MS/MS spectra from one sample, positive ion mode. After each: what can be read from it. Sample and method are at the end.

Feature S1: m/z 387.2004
strong (>30%): 181.0842 [C8H14NaO3+] 195.0999 [C9H16NaO3+] 255.1211 [C11H20NaO5+] 313.1631 [C14H26NaO6+] 387.2001 [C17H32NaO8+ (precursor)]
medium (5-30%): 123.0419 [C5H8NaO2+] 137.0578 [C6H10NaO2+] 183.0633 [C7H12NaO4+] 197.0791 [C8H14NaO4+] 239.1262 [C11H20NaO4+] 253.1418 [C12H22NaO4+]
weak (<5%): 128.9538 138.0655 139.0732 [C6H12NaO2+]
What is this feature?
Likely formula C17H32O8 ([M+Na]+, ion C17H32NaO8+). Confidence 0.86. It comes off at 199 s.

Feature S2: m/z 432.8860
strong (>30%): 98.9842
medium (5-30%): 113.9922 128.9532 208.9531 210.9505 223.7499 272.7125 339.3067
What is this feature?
Reads as inorganic or metal-containing ion. Confidence 0.80. It comes off at 87 s.

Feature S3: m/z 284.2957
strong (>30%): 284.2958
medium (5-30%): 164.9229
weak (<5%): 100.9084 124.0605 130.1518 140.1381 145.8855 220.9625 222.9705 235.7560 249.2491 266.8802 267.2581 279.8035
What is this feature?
Tentative composition C18H38NO+. It comes off at 78 s.

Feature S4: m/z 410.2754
strong (>30%): 95.0854 [C7H11+] 97.0647 [C6H9O+] 99.0440 [C5H7O2+] 101.0598 [C5H9O2+] 113.0598 [C6H9O2+] 115.0755 [C6H11O2+] 123.0807 [C8H11O+] 131.0705 [C6H11O3+] 141.0918 [C8H13O2+]
medium (5-30%): 111.0806 [C7H11O+] 125.0602 [C7H9O2+] 137.0964 [C9H13O+] 157.0863 [C8H13O3+] 410.2776 [C19H40NO8+ (precursor)]
Which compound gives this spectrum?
Likely formula C19H36O8 ([M+NH4]+, ion C19H40NO8+). Confidence 0.89. It comes off at 186 s.

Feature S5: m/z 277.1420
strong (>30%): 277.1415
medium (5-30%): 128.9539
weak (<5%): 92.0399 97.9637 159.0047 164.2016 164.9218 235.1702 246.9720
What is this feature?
The ion is C14H22NaO4+. Another ion of the same compound would help confirm this. It comes off at 205 s.

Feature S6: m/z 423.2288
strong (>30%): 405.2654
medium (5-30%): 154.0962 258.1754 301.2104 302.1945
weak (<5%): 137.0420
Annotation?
The ion is C25H31N2O4+. This scan alone may not settle the call. Some main peaks are unassigned, so the spectrum may be mixed. It comes off at 164 s.

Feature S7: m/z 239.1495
strong (>30%): 133.0862 [C6H13O3+] 239.1499 [C10H23O6+ (precursor)]
medium (5-30%): 151.0969 [C6H15O4+] 177.1125 [C8H17O4+] 195.1234 [C8H19O5+]
Best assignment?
[M+H]+ of C10H22O6; best candidate, uncertain: pentaethylene glycol, OCCOCCOCCOCCOCCO. Likely class: Organooxygen compounds. Confidence 0.68. It comes off at 167 s.
Candidates for C10H22O6 [M+H]+, with the chance of each: pentaethylene glycol, OCCOCCOCCOCCOCCO, p=0.68; none of these, p=0.32

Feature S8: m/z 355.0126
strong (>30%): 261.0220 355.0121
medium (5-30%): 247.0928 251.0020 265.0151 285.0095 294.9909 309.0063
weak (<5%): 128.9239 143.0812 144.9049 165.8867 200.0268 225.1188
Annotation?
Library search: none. Formula: undetermined. Neutral losses: CH2O2 to 309.0063, C2H4O2 to 294.9909. By mass alone: 143.0812 C6H11N2O2+. It comes off at 156 s.

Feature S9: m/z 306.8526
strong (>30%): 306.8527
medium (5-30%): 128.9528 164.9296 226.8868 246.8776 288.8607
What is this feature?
Reads as inorganic or metal-containing ion. This scan alone may not settle the call. Confidence 0.78. It comes off at 31 s.

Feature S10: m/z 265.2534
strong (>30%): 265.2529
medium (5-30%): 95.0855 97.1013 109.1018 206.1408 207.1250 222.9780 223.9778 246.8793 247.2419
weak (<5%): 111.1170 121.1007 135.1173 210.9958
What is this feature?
The ion is C18H33O+. It comes off at 95 s.

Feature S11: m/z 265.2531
strong (>30%): 265.2531 [C18H33O+ (precursor)]
medium (5-30%): 95.0856 [C7H11+] 97.1012 [C7H13+] 121.1014 [C9H13+] 135.1177 [C10H15+] 149.1333 [C11H17+] 206.1403 207.1242 246.8792 247.2429 [C18H31+]
weak (<5%): 109.1019 [C8H13+] 111.1177 [C8H15+] 154.0381 177.1637 [C13H21+]
Annotation?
The ion is C18H33O+. Likely class: Fatty Acyls. Confidence 0.99. It comes off at 36 s.

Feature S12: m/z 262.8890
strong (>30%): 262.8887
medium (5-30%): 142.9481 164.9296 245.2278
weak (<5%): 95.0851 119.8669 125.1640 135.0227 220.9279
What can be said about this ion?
Reads as inorganic or metal-containing ion. Confidence 0.80. It comes off at 29 s.

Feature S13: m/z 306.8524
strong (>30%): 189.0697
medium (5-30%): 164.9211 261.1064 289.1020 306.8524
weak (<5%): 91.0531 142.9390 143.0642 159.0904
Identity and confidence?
Reads as inorganic or metal-containing ion. This scan alone may not settle the call. Confidence 0.78. It comes off at 159 s.

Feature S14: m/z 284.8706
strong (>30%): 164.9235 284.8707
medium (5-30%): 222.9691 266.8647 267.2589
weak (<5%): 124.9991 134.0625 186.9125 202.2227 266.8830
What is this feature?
Reads as inorganic or metal-containing ion. Confidence 0.65. It comes off at 136 s.

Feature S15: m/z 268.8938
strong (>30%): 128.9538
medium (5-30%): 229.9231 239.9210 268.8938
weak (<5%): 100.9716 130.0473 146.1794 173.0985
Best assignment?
Reads as inorganic or metal-containing ion. Confidence 0.80. It comes off at 48 s.

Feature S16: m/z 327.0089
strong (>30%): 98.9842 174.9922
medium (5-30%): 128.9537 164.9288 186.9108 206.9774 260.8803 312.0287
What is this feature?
Tentative composition C9H19Cl3O4P+. Confidence 0.57. It comes off at 101 s.
Candidates for C9H18Cl3O4P [M+H]+, with the chance of each: Tris(1-chloro-2-propyl)phosphate, CC(CCl)OP(=O)(OC(C)CCl)OC(C)CCl, p=0.20; none of these, p=0.80

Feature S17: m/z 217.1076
strong (>30%): 155.0707 [C8H11O3+] 217.1077 [C10H17O5+ (precursor)]
medium (5-30%): 111.0442 [C6H7O2+] 173.0812 [C8H13O4+] 199.0974 [C10H15O4+]
weak (<5%): 208.1240
What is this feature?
Tentative composition C10H17O5+. This spectrum alone may not be enough to confirm it. Confidence 0.52. It comes off at 20 s.
Candidates, with the chance of each: bis(2-hydroxyethyl) hexanedioate, O=C(CCCCC(=O)OCCO)OCCO as [M+H-H2O]+, p=0.06; Lactone G (AA-DEG), O=C1CCCCC(=O)OCCOCCO1 as [M+H]+, p=0.06; 6-[2-(2-hydroxyethoxy)ethoxy]-6-oxohexanoic acid, O=C(O)CCCCC(=O)OCCOCCO as [M+H-H2O]+, p=0.04; none of these, p=0.84

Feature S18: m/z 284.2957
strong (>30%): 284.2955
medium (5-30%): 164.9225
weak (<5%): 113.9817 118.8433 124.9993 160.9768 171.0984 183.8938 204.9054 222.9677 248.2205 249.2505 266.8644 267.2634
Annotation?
Tentative composition C18H38NO+. It comes off at 139 s.

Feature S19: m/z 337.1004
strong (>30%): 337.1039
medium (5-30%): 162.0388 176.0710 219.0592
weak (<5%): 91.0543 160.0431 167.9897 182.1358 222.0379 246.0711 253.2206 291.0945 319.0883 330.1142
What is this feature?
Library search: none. Formula: undetermined. Neutral losses: CH2O2 to 291.0945. By mass alone: 91.0543 C7H7+. It comes off at 168 s.

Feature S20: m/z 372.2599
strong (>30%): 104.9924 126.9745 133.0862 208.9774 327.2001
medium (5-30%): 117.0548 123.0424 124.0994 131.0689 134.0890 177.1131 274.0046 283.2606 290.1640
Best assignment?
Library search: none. Formula: undetermined. By mass alone: 133.0862 C6H13O3+, 117.0548 C5H9O3+. It comes off at 194 s.

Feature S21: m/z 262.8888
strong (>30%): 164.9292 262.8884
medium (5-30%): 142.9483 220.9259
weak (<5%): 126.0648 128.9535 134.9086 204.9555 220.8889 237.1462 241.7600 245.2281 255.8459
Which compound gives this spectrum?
Reads as inorganic or metal-containing ion. Confidence 0.80. It comes off at 91 s.

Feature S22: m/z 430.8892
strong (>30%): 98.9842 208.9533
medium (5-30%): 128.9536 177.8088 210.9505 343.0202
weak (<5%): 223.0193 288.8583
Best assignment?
Reads as inorganic or metal-containing ion. Confidence 0.80. It comes off at 84 s.

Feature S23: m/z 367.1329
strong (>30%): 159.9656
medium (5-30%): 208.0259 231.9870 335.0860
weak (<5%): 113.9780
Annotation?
The ion is C17H23N2O5S+. This scan alone may not settle the call. Some main peaks are unassigned, so the spectrum may be mixed. It comes off at 162 s.

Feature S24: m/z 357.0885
strong (>30%): 182.0251 [C6H9NNaO2S+] 198.0532 [C10H9NNaO2+] 357.0897 [C16H18N2NaO4S+ (precursor)]
medium (5-30%): 181.0742 [C10H10N2Na+] 239.0798 [C12H12N2NaO2+] 253.1321 [C14H18N2NaO+] 313.0992 [C15H18N2NaO2S+]
weak (<5%): 228.0091 262.0253 263.0157 285.1040 [C14H18N2NaOS+] 329.0940
What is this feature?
[M+Na]+ of C16H18N2O4S; probably Penicillin G, CC1(C)SC2C(NC(=O)Cc3ccccc3)C(=O)N2C1C(=O)O or a near isomer. Likely class: Peptidomimetics. Confidence 0.89. It comes off at 228 s.
Candidates for C16H18N2O4S [M+Na]+, with the chance of each: Penicillin G, CC1(C)SC2C(NC(=O)Cc3ccccc3)C(=O)N2C1C(=O)O, p=0.89; none of these, p=0.11

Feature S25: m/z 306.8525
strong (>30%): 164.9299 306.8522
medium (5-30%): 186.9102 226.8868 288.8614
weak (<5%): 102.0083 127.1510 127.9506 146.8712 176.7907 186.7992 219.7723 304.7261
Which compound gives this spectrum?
Reads as inorganic or metal-containing ion. This scan alone may not settle the call. Confidence 0.78. It comes off at 89 s.

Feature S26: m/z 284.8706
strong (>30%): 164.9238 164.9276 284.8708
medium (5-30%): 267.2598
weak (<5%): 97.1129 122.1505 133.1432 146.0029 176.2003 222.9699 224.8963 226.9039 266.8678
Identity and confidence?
Reads as inorganic or metal-containing ion. Confidence 0.80. It comes off at 72 s.

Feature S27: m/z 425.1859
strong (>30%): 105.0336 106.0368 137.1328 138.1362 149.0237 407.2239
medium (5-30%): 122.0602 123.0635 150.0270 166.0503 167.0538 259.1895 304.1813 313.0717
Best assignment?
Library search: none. Formula: undetermined. By mass alone: 137.1328 C10H17+, 122.0602 C7H8NO+. It comes off at 164 s.

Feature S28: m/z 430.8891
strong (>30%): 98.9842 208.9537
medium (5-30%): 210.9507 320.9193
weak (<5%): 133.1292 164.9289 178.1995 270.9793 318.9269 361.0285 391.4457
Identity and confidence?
Reads as inorganic or metal-containing ion. Confidence 0.80. It comes off at 220 s.

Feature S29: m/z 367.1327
strong (>30%): 160.0431 [C6H10NO2S+] 217.0648
medium (5-30%): 114.0374 [C5H8NS+] 116.0708 [C5H10NO2+] 176.0712 [C10H10NO2+] 200.0382 [C8H10NO3S+] 208.0974 [C11H14NO3+] 220.0433 [C11H10NO2S+] 234.0589 [C12H12NO2S+] 317.0963 [C16H17N2O3S+] 335.1068 [C16H19N2O4S+]
weak (<5%): 203.0821 [C11H11N2O2+] 232.0644 [C9H14NO4S+] 367.1328 [C17H23N2O5S+ (precursor)]
What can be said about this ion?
[M+H]+ of C17H22N2O5S, probably COC(=O)C(NC(=O)Cc1ccccc1)C1NC(C(=O)O)C(C)(C)S1. Likely class: Carboxylic acids and derivatives. Confidence 0.72. It comes off at 226 s.
Candidates for C17H22N2O5S [M+H]+, with the chance of each: COC(=O)C(NC(=O)Cc1ccccc1)C1NC(C(=O)O)C(C)(C)S1, p=0.72; none of these, p=0.28

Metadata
Organism: Homo sapiens
MS platform: LTQ Orbitrap Velos
Study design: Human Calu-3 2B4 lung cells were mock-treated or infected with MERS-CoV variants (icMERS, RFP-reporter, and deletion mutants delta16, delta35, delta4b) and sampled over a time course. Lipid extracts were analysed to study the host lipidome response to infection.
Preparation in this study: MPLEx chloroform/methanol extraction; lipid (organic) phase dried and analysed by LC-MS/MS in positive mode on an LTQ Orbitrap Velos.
This injection: time: 0 hours; material: Calu-3 2B4 cells; method: lipidomics, positive mode; treatment: icMERS-CoV infection
Project: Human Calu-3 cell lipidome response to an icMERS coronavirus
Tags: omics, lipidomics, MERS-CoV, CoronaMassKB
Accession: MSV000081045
